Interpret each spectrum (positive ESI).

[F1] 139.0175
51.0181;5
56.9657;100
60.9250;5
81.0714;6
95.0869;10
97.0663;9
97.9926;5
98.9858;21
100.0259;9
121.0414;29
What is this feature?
Reads as calcium adduct ion (CaC4H7N2O+). A better scan would help confirm this. Confidence 0.90. Observed at 3.1 min.

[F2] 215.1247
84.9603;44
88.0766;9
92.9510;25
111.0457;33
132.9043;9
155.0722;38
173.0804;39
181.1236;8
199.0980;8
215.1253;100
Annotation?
No confident formula. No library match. Observed at 3.1 min.

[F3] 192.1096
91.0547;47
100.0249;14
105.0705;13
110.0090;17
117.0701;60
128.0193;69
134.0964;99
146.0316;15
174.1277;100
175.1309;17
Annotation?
No confident formula. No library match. Observed at 3.1 min.

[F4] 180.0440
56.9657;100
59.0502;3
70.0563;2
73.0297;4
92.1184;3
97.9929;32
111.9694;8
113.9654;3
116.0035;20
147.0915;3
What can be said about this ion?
Reads as calcium adduct ion (CaC6H10N3O+). Confidence 0.90. Observed at 3.1 min.

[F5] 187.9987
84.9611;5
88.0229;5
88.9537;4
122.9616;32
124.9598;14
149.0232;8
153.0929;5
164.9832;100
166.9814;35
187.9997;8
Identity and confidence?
Reads as inorganic or metal-containing ion. Confidence 0.80. Observed at 3.1 min.

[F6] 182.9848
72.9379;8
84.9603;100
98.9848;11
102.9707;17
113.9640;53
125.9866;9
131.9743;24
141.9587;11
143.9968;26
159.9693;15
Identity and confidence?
Reads as inorganic or metal-containing ion. Confidence 0.80. Observed at 3.1 min.

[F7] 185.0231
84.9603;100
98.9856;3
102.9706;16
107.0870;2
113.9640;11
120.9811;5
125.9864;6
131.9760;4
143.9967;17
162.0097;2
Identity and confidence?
Reads as calcium adduct ion (CaC6H8N3Na+). Confidence 0.73. Observed at 3.1 min.

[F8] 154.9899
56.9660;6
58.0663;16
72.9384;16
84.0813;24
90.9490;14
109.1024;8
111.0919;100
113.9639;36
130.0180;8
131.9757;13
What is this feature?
No confident formula. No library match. Observed at 3.1 min.

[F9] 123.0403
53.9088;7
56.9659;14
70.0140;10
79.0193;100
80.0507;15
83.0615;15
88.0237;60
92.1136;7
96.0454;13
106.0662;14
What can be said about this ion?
No confident formula. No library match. Observed at 3.2 min.

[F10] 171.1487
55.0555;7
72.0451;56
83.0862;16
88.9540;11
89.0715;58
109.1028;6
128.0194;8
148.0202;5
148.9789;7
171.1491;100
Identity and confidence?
Ion C9H19N2O+, likely [M+H]+ of C9H18N2O; structure open. Confidence 0.90. Observed at 3.2 min.
Ranked candidates for C9H18N2O [M+H]+: 3-Cyclohexyl-1,1-dimethylurea, CN(C)C(=O)NC1CCCCC1 48%; other 52%

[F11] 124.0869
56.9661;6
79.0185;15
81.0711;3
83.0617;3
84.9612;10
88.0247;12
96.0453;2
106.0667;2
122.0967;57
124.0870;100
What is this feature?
By mass alone: 83.0617 C4H7N2+. No confident formula. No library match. Observed at 3.2 min.

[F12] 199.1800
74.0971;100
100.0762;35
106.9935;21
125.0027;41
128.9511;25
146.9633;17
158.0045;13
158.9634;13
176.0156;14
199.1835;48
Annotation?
Ion C11H23N2O+, likely [M+H]+ of C11H22N2O; structure open. Observed at 3.2 min.

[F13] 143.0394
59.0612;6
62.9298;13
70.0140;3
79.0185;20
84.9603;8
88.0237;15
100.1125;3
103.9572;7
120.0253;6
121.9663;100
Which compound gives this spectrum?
No confident formula. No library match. Observed at 3.2 min.

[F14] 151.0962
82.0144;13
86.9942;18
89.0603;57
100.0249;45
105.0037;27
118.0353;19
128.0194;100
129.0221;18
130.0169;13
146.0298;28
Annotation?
Ion formula C6H15O4+; adduct and structure open. Some main peaks are unassigned, so the spectrum may be mixed. Observed at 3.2 min.

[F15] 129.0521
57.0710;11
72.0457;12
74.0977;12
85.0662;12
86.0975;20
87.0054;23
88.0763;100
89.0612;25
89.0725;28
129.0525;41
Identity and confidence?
Losses from the precursor: C3H6 to 87.0054. By mass alone: 89.0612 C4H9O2+, 57.0710 C4H9+. No confident formula. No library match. Observed at 3.2 min.

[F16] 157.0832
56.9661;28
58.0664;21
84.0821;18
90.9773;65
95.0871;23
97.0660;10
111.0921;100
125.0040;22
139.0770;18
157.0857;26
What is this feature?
By mass alone: 111.0921 C6H11N2+. No confident formula. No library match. Observed at 3.2 min.

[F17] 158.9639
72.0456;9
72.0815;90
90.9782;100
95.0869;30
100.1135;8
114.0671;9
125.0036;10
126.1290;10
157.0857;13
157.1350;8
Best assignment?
No confident formula. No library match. Observed at 3.2 min.

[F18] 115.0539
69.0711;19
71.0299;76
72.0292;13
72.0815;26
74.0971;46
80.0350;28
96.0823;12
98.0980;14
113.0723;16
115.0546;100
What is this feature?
Tentative composition C9H7+. Possibly formed in the source. Observed at 3.2 min.

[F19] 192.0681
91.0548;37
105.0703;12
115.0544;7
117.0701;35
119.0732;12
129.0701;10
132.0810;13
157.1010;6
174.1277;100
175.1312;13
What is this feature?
No confident formula. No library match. Observed at 3.2 min.

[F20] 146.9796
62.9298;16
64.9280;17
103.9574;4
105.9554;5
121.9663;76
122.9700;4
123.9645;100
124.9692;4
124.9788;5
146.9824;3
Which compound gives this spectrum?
Reads as inorganic or metal-containing ion. Confidence 0.80. Observed at 3.2 min.

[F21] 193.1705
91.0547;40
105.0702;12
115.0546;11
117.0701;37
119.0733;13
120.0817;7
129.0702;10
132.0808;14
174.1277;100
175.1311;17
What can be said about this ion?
By mass alone: 120.0817 C8H10N+, 91.0547 C7H7+. Ranked ion formulas (unconfirmed): C12H21N2+, score 0.12. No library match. Observed at 3.2 min.

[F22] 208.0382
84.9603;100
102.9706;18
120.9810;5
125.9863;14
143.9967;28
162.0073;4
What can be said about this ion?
Reads as calcium adduct ion (CaC7H10N3O2+). Confidence 0.80. Observed at 3.3 min.

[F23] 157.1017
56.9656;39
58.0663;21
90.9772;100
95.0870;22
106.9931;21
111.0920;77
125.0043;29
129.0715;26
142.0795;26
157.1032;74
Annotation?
Losses from the precursor: C2H4 to 129.0715. Tentative composition C12H13+. Another ion of the same compound would help confirm this. Some main peaks are unassigned, so the spectrum may be mixed. Observed at 3.3 min.

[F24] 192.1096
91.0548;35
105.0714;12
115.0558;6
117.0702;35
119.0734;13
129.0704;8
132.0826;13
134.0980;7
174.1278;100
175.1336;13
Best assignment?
No confident formula. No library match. Observed at 3.3 min.

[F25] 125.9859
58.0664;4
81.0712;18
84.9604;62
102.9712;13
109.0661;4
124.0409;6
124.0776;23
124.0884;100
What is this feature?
No confident formula. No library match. Observed at 3.3 min.

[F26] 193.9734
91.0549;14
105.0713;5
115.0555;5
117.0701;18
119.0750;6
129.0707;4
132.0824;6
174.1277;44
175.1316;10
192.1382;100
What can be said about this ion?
No confident formula. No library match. Observed at 3.3 min.

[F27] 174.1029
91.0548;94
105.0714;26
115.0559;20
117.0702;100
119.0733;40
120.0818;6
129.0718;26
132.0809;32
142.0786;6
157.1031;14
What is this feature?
Ion C10H12N3+, likely [M+H]+ of C10H11N3; structure open. Confidence 0.74. Observed at 3.3 min.

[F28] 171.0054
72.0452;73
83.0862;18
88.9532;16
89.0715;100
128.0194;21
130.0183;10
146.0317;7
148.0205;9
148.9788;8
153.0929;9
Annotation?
No confident formula. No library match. Observed at 3.3 min.

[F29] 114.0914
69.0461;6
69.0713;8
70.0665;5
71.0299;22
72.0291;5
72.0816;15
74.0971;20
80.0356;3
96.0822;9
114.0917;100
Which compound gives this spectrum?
Losses from the precursor: H2O to 96.0822, C2H2O to 72.0816, CH3NO to 69.0713. Ion C6H12NO+, likely [M+H]+ of C6H11NO; structure open. Confidence 0.98. Observed at 3.3 min.
Ranked candidates for C6H11NO [M+H]+: Caprolactam, OC1=NCCCCC1 39%; azepan-4-one, O=C1CCCNCC1 3%; 2-Acetylpyrrolidine, CC(=O)C1CCCN1 3%; other 55%

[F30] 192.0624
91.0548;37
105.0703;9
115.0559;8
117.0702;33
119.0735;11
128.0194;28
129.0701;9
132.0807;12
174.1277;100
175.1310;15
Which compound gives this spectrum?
By mass alone: 91.0548 C7H7+. No confident formula. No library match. Observed at 3.3 min.

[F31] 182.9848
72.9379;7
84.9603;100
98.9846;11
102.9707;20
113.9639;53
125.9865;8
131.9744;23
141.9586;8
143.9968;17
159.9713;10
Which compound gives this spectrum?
Reads as inorganic or metal-containing ion. A better scan would help confirm this. Confidence 0.78. Observed at 3.3 min.

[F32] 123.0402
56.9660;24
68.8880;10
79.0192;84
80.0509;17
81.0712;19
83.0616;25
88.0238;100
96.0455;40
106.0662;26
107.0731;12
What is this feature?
No confident formula. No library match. Observed at 3.3 min.

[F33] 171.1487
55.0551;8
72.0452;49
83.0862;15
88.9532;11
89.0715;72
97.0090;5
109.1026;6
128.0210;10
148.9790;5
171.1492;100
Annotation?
Ion C9H19N2O+, likely [M+H]+ of C9H18N2O; structure open. Confidence 0.90. Observed at 3.3 min.
Ranked candidates for C9H18N2O [M+H]+: 3-Cyclohexyl-1,1-dimethylurea, CN(C)C(=O)NC1CCCCC1 48%; other 52%

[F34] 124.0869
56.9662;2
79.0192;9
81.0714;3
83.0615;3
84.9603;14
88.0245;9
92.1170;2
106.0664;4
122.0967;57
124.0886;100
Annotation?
Tentative composition C6H10N3+. Observed at 3.3 min.

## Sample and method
Source given for the study: Law enforcement seizures, Powder
This injection: extract: methanol; material: seized new psychoactive substance powder dissolved in methanol
Dataset: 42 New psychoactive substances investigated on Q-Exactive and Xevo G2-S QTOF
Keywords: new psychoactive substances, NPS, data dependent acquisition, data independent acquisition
